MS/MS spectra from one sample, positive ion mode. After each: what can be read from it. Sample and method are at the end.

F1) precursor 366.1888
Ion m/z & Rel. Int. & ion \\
84.044 & 0.02 & C4H6NO+ \\
86.096 & 0.05 & C5H12N+ \\
91.054 & 0.02 & C7H7+ \\
111.043 & 0.02 & C6H7O2+ \\
120.080 & 0.15 & C8H10N+ \\
124.075 & 0.14 & C7H10NO+ \\
136.042 & 0.04 &  \\
136.075 & 0.07 & C8H10NO+ \\
137.059 & 0.02 & C8H9O2+ \\
147.079 & 0.01 & C10H11O+ \\
155.069 & 0.10 & C8H11O3+ \\
192.013 & 0.02 &  \\
219.148 & 0.07 &  \\
231.042 & 0.02 &  \\
237.034 & 0.02 &  \\
247.143 & 0.02 &  \\
249.122 & 0.02 &  \\
249.158 & 0.03 &  \\
306.168 & 0.02 & C17H24NO4+ loss of C2H4O2 \\
348.109 & 0.01 &  \\
348.182 & 0.06 &  \\
366.189 & 1.00 & C19H28NO6+ (precursor) \\
ID: Best ion formula, uncertain: C19H28NO6+. tR 2.3 min.

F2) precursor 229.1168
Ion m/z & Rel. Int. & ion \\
84.044 & 0.66 & C4H6NO+ \\
84.080 & 0.06 & C5H10N+ \\
85.064 & 0.04 & C5H9O+ \\
86.096 & 0.15 & C5H12N+ \\
100.075 & 0.06 & C5H10NO+ \\
109.064 & 0.04 & C7H9O+ \\
112.075 & 0.04 &  \\
112.087 & 0.04 &  \\
116.070 & 0.11 & C5H10NO2+ \\
118.085 & 0.56 & C5H12NO2+ \\
128.070 & 0.11 & C6H10NO2+ \\
129.101 & 0.04 & C6H13N2O+ \\
137.059 & 0.04 &  \\
138.090 & 0.09 & C8H12NO+ loss of C2H5NO3 \\
152.106 & 0.05 & C9H14NO+ loss of CH3NO3 \\
155.117 & 0.08 & C8H15N2O+ loss of C2H2O3 \\
165.054 & 0.06 & C9H9O3+ loss of CH8N2O \\
183.112 & 1.00 & C9H15N2O2+ loss of CH2O2 \\
197.164 & 0.07 &  \\
211.059 & 0.04 &  \\
211.142 & 0.10 &  \\
212.127 & 0.10 &  \\
ID: Tentatively Pyroglutamylvaline, CC(C)C(NC(=O)C1CCC(=O)N1)C(=O)O or a related isomer (C10H16N2O4, [M+H]+). Likely class: Carboxylic acids and derivatives. tR 2.3 min.
Structure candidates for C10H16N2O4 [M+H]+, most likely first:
  Pyroglutamylvaline, CC(C)C(NC(=O)C1CCC(=O)N1)C(=O)O 58%
  3-(3,6-dioxo-5-propan-2-ylpiperazin-2-yl)propanoic acid, CC(C)C1NC(=O)C(CCC(=O)O)NC1=O 4%
  other 38%

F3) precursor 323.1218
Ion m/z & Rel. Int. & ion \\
84.044 & 0.04 & C4H6NO+ \\
84.080 & 0.07 & C5H10N+ \\
86.096 & 0.15 & C5H12N+ \\
111.043 & 0.07 & C6H7O2+ \\
122.071 & 0.05 &  \\
124.075 & 0.04 & C7H10NO+ \\
129.101 & 0.05 & C6H13N2O+ \\
148.096 & 0.05 & C6H14NO3+ \\
158.080 & 1.00 & C7H12NO3+ \\
162.090 & 0.07 & C10H12NO+ \\
163.094 & 0.10 &  \\
204.085 & 0.17 & C8H14NO5+ \\
273.085 & 0.06 & C14H13N2O4+ loss of CH6O2 \\
277.090 & 0.06 &  \\
277.117 & 0.06 & C14H17N2O4+ loss of CH2O2 \\
278.122 & 0.40 &  \\
287.101 & 0.20 & C15H15N2O4+ loss of 2 H2O \\
291.096 & 0.05 & C14H15N2O5+ loss of CH4O \\
293.159 & 0.10 &  \\
305.111 & 0.28 & C15H17N2O5+ loss of H2O \\
305.148 & 0.18 &  \\
323.122 & 0.75 & C15H19N2O6+ (precursor) \\
ID: Ion C15H19N2O6+, likely [M+H]+ of C15H18N2O6; structure open. tR 2.3 min.

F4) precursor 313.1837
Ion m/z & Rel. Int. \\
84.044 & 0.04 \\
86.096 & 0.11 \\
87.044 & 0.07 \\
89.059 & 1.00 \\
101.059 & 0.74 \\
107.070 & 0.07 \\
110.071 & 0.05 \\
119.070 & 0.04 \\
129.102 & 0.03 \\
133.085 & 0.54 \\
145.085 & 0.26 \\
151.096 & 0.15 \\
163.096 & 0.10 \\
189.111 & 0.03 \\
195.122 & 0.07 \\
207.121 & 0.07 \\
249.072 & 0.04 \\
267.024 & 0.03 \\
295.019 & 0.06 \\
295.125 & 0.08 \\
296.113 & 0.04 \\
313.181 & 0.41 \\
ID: Small ions: 163.096 C7H15O4+, 151.096 C6H15O4+, 145.085 C7H13O3+, 133.085 C6H13O3+, 107.070 C4H11O3+, 101.059 C5H9O2+, 89.059 C4H9O2+, 87.044 C4H7O2+, 86.096 C5H12N+. Often a marker: 133.085 (polyethylene glycol unit), 89.059 (polyethylene glycol unit); isomers are possible. tR 2.4 min.

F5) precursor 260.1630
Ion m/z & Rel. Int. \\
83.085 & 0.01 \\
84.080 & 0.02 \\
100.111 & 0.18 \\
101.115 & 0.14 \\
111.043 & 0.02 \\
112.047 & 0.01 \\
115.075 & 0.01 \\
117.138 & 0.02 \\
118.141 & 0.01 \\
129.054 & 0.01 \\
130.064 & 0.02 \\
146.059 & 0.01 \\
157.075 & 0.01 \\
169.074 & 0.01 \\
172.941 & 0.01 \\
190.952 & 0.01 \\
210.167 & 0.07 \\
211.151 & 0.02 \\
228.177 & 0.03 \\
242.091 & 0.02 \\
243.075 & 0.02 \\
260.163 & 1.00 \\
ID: Small ions: 130.064 C9H8N+, 117.138 C6H17N2+, 111.043 C6H7O2+, 100.111 C6H14N+, 84.080 C5H10N+. tR 2.4 min.

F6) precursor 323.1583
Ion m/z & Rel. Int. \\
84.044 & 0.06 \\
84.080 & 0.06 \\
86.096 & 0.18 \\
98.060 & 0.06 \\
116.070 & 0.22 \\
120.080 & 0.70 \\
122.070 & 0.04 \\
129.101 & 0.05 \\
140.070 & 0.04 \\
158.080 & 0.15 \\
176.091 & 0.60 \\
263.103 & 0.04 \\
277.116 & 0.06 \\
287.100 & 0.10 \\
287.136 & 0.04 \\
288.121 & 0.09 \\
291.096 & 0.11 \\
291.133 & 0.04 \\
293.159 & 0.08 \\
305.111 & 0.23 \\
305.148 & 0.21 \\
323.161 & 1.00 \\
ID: Neutral losses: H2O to 305.148, H2O + NH3 to 288.121, C8H13NO5 to 120.080. Small ions: 158.080 C7H12NO3+, 140.070 C7H10NO2+, 129.101 C6H13N2O+, 122.070 C6H8N3+, 120.080 C8H10N+, 116.070 C5H10NO2+, 98.060 C5H8NO+, 86.096 C5H12N+, 84.080 C5H10N+, 84.044 C4H6NO+. Often a marker: 120.080 (phenylalanine immonium), 86.096 (leucine or isoleucine immonium); isomers are possible. tR 2.5 min.

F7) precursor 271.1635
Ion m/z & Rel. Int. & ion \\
79.054 & 0.02 &  \\
81.069 & 0.28 & C6H9+ \\
82.065 & 0.02 &  \\
84.080 & 0.02 &  \\
86.096 & 0.02 &  \\
88.075 & 0.02 & C4H10NO+ \\
94.064 & 0.03 & C6H8N+ \\
99.080 & 0.15 & C6H11O+ \\
109.064 & 0.26 & C7H9O+ \\
110.938 & 0.01 &  \\
114.091 & 0.13 & C6H12NO+ \\
122.059 & 0.02 &  \\
130.085 & 0.09 & C6H12NO2+ \\
131.117 & 0.12 & C6H15N2O+ \\
141.090 & 0.60 & C8H13O2+ \\
143.117 & 0.02 &  \\
154.085 & 0.07 & C8H12NO2+ \\
207.063 & 0.01 &  \\
207.100 & 0.02 &  \\
211.025 & 0.01 &  \\
226.105 & 0.01 &  \\
271.164 & 1.00 & C13H23N2O4+ (precursor) \\
ID: Best ion formula, uncertain: C13H23N2O4+. tR 2.5 min.

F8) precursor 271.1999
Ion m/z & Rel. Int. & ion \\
79.054 & 0.04 & C6H7+ \\
81.069 & 0.50 & C6H9+ \\
82.065 & 0.03 &  \\
84.080 & 0.03 &  \\
86.096 & 0.05 & C5H12N+ \\
87.044 & 0.03 &  \\
88.075 & 0.05 & C4H10NO+ \\
94.065 & 0.08 & C6H8N+ \\
99.080 & 0.27 & C6H11O+ \\
109.064 & 0.41 & C7H9O+ \\
114.091 & 0.21 & C6H12NO+ \\
122.059 & 0.04 &  \\
130.085 & 0.23 & C6H12NO2+ \\
131.117 & 0.18 & C6H15N2O+ \\
141.090 & 1.00 & C8H13O2+ \\
143.117 & 0.04 &  \\
154.085 & 0.16 & C8H12NO2+ \\
179.069 & 0.03 &  \\
207.100 & 0.04 &  \\
226.106 & 0.03 &  \\
235.094 & 0.03 &  \\
271.200 & 0.30 & C14H27N2O3+ (precursor) \\
ID: Ion C14H27N2O3+, likely [M+H]+ of C14H26N2O3; structure open. tR 2.5 min.

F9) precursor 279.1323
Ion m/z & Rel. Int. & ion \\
84.080 & 0.02 &  \\
86.096 & 0.04 & C5H12N+ \\
93.069 & 0.01 &  \\
120.080 & 0.03 &  \\
124.075 & 0.01 &  \\
129.101 & 0.01 &  \\
147.091 & 1.00 & C9H11N2+ (piece *n1cnc2cc(C)c(C)cc21) \\
149.022 & 0.03 &  \\
159.081 & 0.01 &  \\
216.100 & 0.01 &  \\
219.114 & 0.01 &  \\
229.095 & 0.02 &  \\
233.128 & 0.02 &  \\
243.113 & 0.01 &  \\
247.106 & 0.04 & C13H15N2O3+ loss of CH4O \\
247.144 & 0.01 &  \\
261.085 & 0.02 &  \\
261.122 & 0.12 & C14H17N2O3+ loss of H2O \\
261.157 & 0.02 &  \\
262.105 & 0.02 &  \\
279.133 & 0.47 & C14H19N2O4+ (precursor) \\
ID: [M+H]+ of C14H18N2O4, probably alpha-ribazole, Cc1cc2ncn(C3OC(CO)C(O)C3O)c2cc1C. Likely class: Nucleoside and nucleotide analogues. tR 2.5 min.
Structure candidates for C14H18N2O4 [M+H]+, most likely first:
  alpha-ribazole, Cc1cc2ncn(C3OC(CO)C(O)C3O)c2cc1C 80%
  other 20%

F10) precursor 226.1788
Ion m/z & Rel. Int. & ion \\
81.069 & 0.01 &  \\
84.080 & 0.16 & C5H10N+ \\
89.059 & 0.10 &  \\
103.075 & 0.21 & C5H11O2+ \\
120.080 & 0.02 & C8H10N+ \\
121.085 & 0.01 &  \\
124.075 & 0.01 & C7H10NO+ \\
129.101 & 0.01 &  \\
133.085 & 0.06 &  \\
138.090 & 0.01 &  \\
139.074 & 0.01 &  \\
147.101 & 0.03 &  \\
156.101 & 0.01 & C8H14NO2+ loss of C5H10 \\
165.111 & 0.01 &  \\
177.112 & 0.01 &  \\
183.110 & 0.01 &  \\
198.134 & 0.01 &  \\
208.059 & 0.02 &  \\
208.168 & 0.01 & C13H22NO+ loss of H2O \\
209.137 & 0.13 &  \\
226.179 & 1.00 & C13H24NO2+ (precursor) \\
ID: Best ion formula, uncertain: C13H24NO2+. tR 2.6 min.

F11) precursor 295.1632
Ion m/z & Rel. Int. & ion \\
84.044 & 0.02 &  \\
84.080 & 0.03 &  \\
86.096 & 0.09 & C5H12N+ \\
91.054 & 0.06 & C7H7+ \\
100.111 & 0.04 & C6H14N+ \\
119.048 & 0.06 & C8H7O+ \\
120.080 & 0.08 & C8H10N+ \\
121.064 & 0.03 &  \\
129.101 & 0.03 &  \\
132.101 & 0.02 &  \\
136.075 & 1.00 & C8H10NO+ \\
163.086 & 0.03 &  \\
181.096 & 0.02 &  \\
209.164 & 0.02 &  \\
227.174 & 0.09 &  \\
249.125 & 0.03 &  \\
249.159 & 0.03 &  \\
259.144 & 0.02 &  \\
263.138 & 0.03 &  \\
277.116 & 0.07 &  \\
277.153 & 0.08 & C15H21N2O3+ loss of H2O \\
295.165 & 0.40 & C15H23N2O4+ (precursor) \\
ID: [M+H]+ of C15H22N2O4; probably H-Tyr-Ile-OH, CCC(C)C(NC(=O)C(N)Cc1ccc(O)cc1)C(=O)O or a near isomer. Likely class: Carboxylic acids and derivatives. tR 2.6 min.
Structure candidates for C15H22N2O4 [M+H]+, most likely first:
  H-Tyr-Ile-OH, CCC(C)C(NC(=O)C(N)Cc1ccc(O)cc1)C(=O)O 15%
  H-Tyr-Leu-OH, CC(C)CC(NC(=O)C(N)Cc1ccc(O)cc1)C(=O)O 9%
  other 76%

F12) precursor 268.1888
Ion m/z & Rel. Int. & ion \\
78.967 & 0.03 &  \\
84.080 & 0.03 & C5H10N+ \\
86.096 & 0.03 & C5H12N+ \\
100.111 & 0.12 & C6H14N+ \\
101.059 & 0.04 & C5H9O2+ \\
106.998 & 0.07 &  \\
117.054 & 0.37 & C5H9O3+ \\
120.080 & 0.05 & C8H10N+ \\
123.103 & 0.05 &  \\
134.026 & 0.05 &  \\
159.064 & 0.03 &  \\
163.096 & 0.03 &  \\
191.090 & 0.04 &  \\
209.163 & 0.06 &  \\
223.116 & 0.21 &  \\
227.174 & 0.19 &  \\
233.100 & 0.04 &  \\
236.090 & 0.02 &  \\
250.106 & 0.03 &  \\
250.179 & 0.23 & C15H24NO2+ loss of H2O \\
250.215 & 0.04 &  \\
268.189 & 1.00 & C15H26NO3+ (precursor) \\
ID: Ion C15H26NO3+, likely [M+H]+ of C15H25NO3; structure open. tR 2.6 min.

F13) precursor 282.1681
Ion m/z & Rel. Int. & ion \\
84.080 & 0.02 & C5H10N+ \\
86.096 & 0.04 & C5H12N+ \\
87.044 & 0.02 & C4H7O2+ \\
96.080 & 0.02 & C6H10N+ \\
110.096 & 0.02 & C7H12N+ \\
120.080 & 0.06 & C8H10N+ \\
122.096 & 0.02 & C8H12N+ \\
136.075 & 0.02 & C8H10NO+ \\
137.059 & 0.04 & C8H9O2+ \\
140.106 & 0.03 & C8H14NO+ \\
176.105 & 0.01 & C11H14NO+ \\
190.084 & 0.03 &  \\
204.101 & 0.02 & C12H14NO2+ loss of C3H10O2 \\
208.131 & 0.02 & C12H18NO2+ loss of C3H6O2 \\
218.081 & 0.01 &  \\
236.126 & 0.01 & C13H18NO3+ loss of C2H6O \\
246.147 & 0.06 & C15H20NO2+ loss of 2 H2O \\
250.104 & 0.02 &  \\
264.085 & 0.04 &  \\
264.122 & 0.12 &  \\
264.158 & 0.17 & C15H22NO3+ loss of H2O \\
282.168 & 1.00 & C15H24NO4+ (precursor) \\
ID: Ion C15H24NO4+, likely [M+H]+ of C15H23NO4; structure open. tR 2.7 min.

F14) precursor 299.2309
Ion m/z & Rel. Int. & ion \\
84.080 & 0.04 &  \\
86.096 & 0.04 & C5H12N+ \\
101.059 & 0.08 & C5H9O2+ \\
112.075 & 0.08 & C6H10NO+ \\
114.091 & 0.38 & C6H12NO+ \\
120.080 & 0.03 &  \\
131.117 & 0.05 & C6H15N2O+ \\
145.031 & 0.03 &  \\
153.138 & 0.02 &  \\
154.122 & 0.79 & C9H16NO+ \\
161.059 & 0.02 &  \\
163.041 & 0.03 &  \\
171.148 & 0.32 & C9H19N2O+ \\
172.132 & 0.03 &  \\
189.089 & 0.02 &  \\
213.158 & 0.18 & C11H21N2O2+ loss of C5H10O \\
231.169 & 1.00 & C11H23N2O3+ loss of C5H8 \\
235.092 & 0.03 &  \\
263.087 & 0.02 &  \\
281.108 & 0.03 &  \\
281.192 & 0.06 &  \\
299.231 & 0.75 & C16H31N2O3+ (precursor) \\
ID: Ion C16H31N2O3+, likely [M+H]+ of C16H30N2O3; structure open. tR 2.7 min.

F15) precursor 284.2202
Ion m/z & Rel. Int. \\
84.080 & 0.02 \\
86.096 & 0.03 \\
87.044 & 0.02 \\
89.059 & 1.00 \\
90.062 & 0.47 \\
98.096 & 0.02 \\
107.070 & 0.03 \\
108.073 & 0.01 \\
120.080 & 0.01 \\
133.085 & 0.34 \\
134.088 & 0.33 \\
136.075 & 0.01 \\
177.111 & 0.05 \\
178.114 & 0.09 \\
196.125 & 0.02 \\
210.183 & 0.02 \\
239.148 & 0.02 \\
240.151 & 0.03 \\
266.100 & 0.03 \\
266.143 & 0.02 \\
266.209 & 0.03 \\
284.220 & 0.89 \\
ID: Best ion formula, uncertain: C16H30NO3+. The call may need more than this one scan. tR 2.7 min.

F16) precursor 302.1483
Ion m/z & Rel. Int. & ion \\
86.096 & 0.17 & C5H12N+ \\
89.059 & 0.49 &  \\
90.062 & 0.14 &  \\
91.063 & 0.14 &  \\
123.080 & 0.03 & C8H11O+ \\
124.083 & 0.02 &  \\
132.101 & 0.09 & C6H14NO2+ \\
133.085 & 0.22 &  \\
134.088 & 0.10 &  \\
135.090 & 0.15 &  \\
143.117 & 0.25 & C7H15N2O+ \\
157.133 & 0.06 &  \\
171.112 & 0.18 & C8H15N2O2+ \\
172.086 & 0.02 & C10H10N3+ \\
177.111 & 0.05 &  \\
178.114 & 0.03 &  \\
179.116 & 0.07 & C10H15N2O+ \\
185.127 & 0.03 &  \\
203.138 & 0.10 &  \\
241.153 & 0.02 &  \\
285.178 & 0.40 &  \\
302.147 & 1.00 & C16H20N3O3+ (precursor) \\
ID: Best ion formula, uncertain: C16H20N3O3+. The call may need more than this one scan. tR 2.7 min.
Structure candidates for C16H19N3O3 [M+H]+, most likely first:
  prolyltryptophan, O=C(O)C(Cc1c[nH]c2ccccc12)NC(=O)C1CCCN1 38%
  other 62%

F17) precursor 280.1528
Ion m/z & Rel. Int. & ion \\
79.054 & 0.06 & C6H7+ \\
86.096 & 0.07 & C5H12N+ \\
95.049 & 0.04 & C6H7O+ \\
97.064 & 0.05 & C6H9O+ \\
107.048 & 0.03 & C7H7O+ \\
108.080 & 0.03 & C7H10N+ \\
124.075 & 0.18 & C7H10NO+ \\
136.061 & 0.03 &  \\
136.075 & 0.03 & C8H10NO+ \\
164.070 & 0.03 & C9H10NO2+ \\
188.055 & 0.08 &  \\
188.105 & 0.03 & C12H14NO+ loss of C3H8O3 \\
202.121 & 0.05 & C13H16NO+ loss of C2H6O3 \\
212.106 & 0.03 & C14H14NO+ loss of CH8O3 \\
220.079 & 0.03 &  \\
230.081 & 0.03 &  \\
230.116 & 0.07 & C14H16NO2+ loss of CH6O2 \\
248.070 & 0.04 &  \\
262.071 & 0.03 &  \\
262.107 & 0.09 &  \\
262.143 & 0.19 &  \\
280.154 & 1.00 & C15H22NO4+ (precursor) \\
ID: Composition C15H22NO4+; not identified further. tR 2.8 min.

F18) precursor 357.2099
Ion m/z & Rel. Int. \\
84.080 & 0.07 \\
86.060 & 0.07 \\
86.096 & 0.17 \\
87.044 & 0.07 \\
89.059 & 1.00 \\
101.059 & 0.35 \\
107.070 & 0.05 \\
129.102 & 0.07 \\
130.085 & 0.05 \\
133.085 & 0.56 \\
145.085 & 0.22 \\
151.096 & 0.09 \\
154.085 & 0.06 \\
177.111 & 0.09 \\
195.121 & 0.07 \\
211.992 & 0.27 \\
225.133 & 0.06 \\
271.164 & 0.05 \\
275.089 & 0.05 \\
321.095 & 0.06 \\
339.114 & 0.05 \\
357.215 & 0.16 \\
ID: Small ions: 154.085 C8H12NO2+, 151.096 C6H15O4+, 145.085 C7H13O3+, 133.085 C6H13O3+, 129.102 C6H13N2O+, 107.070 C4H11O3+, 101.059 C5H9O2+, 89.059 C4H9O2+, 87.044 C4H7O2+, 86.096 C5H12N+, 86.060 C4H8NO+, 84.080 C5H10N+. Often a marker: 133.085 (polyethylene glycol unit), 89.059 (polyethylene glycol unit), 86.096 (leucine or isoleucine immonium); isomers are possible. tR 2.9 min.

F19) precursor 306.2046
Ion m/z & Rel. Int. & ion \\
86.096 & 0.02 &  \\
95.049 & 0.03 &  \\
96.080 & 0.02 &  \\
120.080 & 0.02 &  \\
127.075 & 0.02 &  \\
175.086 & 0.05 &  \\
228.137 & 0.01 &  \\
235.107 & 0.08 &  \\
256.133 & 0.02 &  \\
260.164 & 0.01 &  \\
262.215 & 1.00 & C17H28NO+ loss of CO2 \\
274.106 & 0.03 &  \\
274.142 & 0.04 &  \\
288.122 & 0.05 &  \\
288.158 & 0.04 &  \\
306.205 & 0.95 & C18H28NO3+ (precursor) \\
ID: Best ion formula, uncertain: C18H28NO3+. tR 2.9 min.

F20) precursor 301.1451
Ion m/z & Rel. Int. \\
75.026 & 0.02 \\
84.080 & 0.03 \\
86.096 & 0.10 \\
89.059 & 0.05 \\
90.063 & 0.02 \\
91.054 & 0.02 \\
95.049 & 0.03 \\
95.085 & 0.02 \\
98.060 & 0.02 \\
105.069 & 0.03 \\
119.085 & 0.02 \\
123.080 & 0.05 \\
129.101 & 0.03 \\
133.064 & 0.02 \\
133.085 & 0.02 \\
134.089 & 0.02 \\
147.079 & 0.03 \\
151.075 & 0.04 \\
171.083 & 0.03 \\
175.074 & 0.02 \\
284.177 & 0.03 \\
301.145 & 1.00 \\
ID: Small ions: 151.075 C9H11O2+, 133.085 C6H13O3+, 123.080 C8H11O+, 119.085 C9H11+, 105.069 C8H9+, 98.060 C5H8NO+, 95.085 C7H11+, 95.049 C6H7O+, 91.054 C7H7+, 89.059 C4H9O2+, 86.096 C5H12N+, 84.080 C5H10N+. Often a marker: 133.085 (polyethylene glycol unit), 91.054 (benzyl or tropylium), 89.059 (polyethylene glycol unit); isomers are possible. tR 2.9 min.

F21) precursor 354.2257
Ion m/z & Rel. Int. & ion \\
84.081 & 0.02 & C5H10N+ \\
86.096 & 0.03 & C5H12N+ \\
96.080 & 0.01 & C6H10N+ \\
116.070 & 0.07 & C5H10NO2+ \\
120.080 & 0.05 & C8H10N+ \\
122.096 & 0.02 & C8H12N+ \\
123.103 & 0.07 &  \\
129.102 & 0.02 &  \\
140.106 & 0.07 & C8H14NO+ \\
160.096 & 0.04 & C7H14NO3+ \\
180.101 & 0.05 & C10H14NO2+ \\
182.153 & 0.02 & C11H20NO+ \\
192.173 & 0.05 & C13H22N+ \\
204.122 & 0.03 & C9H18NO4+ \\
210.184 & 0.04 & C13H24NO+ \\
218.078 & 0.01 &  \\
248.149 & 0.01 & C11H22NO5+ \\
318.097 & 0.02 &  \\
336.105 & 0.02 &  \\
336.152 & 0.02 &  \\
336.216 & 0.15 & C19H30NO4+ loss of H2O \\
354.226 & 1.00 & C19H32NO5+ (precursor) \\
ID: Best ion formula, uncertain: C19H32NO5+. tR 2.9 min.

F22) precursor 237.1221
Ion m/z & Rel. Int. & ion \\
86.096 & 0.05 & C5H12N+ \\
99.043 & 0.06 & C5H7O2+ \\
117.054 & 0.02 &  \\
118.031 & 0.06 &  \\
120.080 & 1.00 & C8H10N+ \\
121.064 & 0.03 &  \\
131.048 & 0.02 &  \\
135.079 & 0.03 &  \\
149.095 & 0.02 &  \\
163.074 & 0.05 & C10H11O2+ loss of C2H6N2O \\
173.080 & 0.04 &  \\
177.101 & 0.30 & C10H13N2O+ loss of C2H4O2 \\
180.101 & 0.57 & C10H14NO2+ loss of C2H3NO \\
191.067 & 0.02 &  \\
191.103 & 0.02 &  \\
193.133 & 0.04 &  \\
205.095 & 0.06 & C11H13N2O2+ loss of CH4O \\
219.027 & 0.06 &  \\
219.112 & 0.19 & C12H15N2O2+ loss of H2O \\
219.146 & 0.05 &  \\
222.045 & 0.03 &  \\
237.122 & 0.36 & C12H17N2O3+ (precursor) \\
ID: [M+H]+ of C12H16N2O3; probably methyl (2S)-2-[(2-aminoacetyl)amino]-3-phenylpropanoate, COC(=O)C(Cc1ccccc1)NC(=O)CN or a near isomer. Likely class: Carboxylic acids and derivatives. tR 2.9 min.
Structure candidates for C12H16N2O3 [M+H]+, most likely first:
  methyl (2S)-2-[(2-aminoacetyl)amino]-3-phenylpropanoate, COC(=O)C(Cc1ccccc1)NC(=O)CN 72%
  other 28%

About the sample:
Source given for the study: environmental samples
Mass spectrometer: Q Exactive
Preparation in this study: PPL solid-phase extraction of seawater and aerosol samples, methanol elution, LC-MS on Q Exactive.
Material: seawater dissolved organic matter
Extract: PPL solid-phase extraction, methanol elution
Time: bloom 3
Study: IIN - MART2018 Sea Spray Aerosol
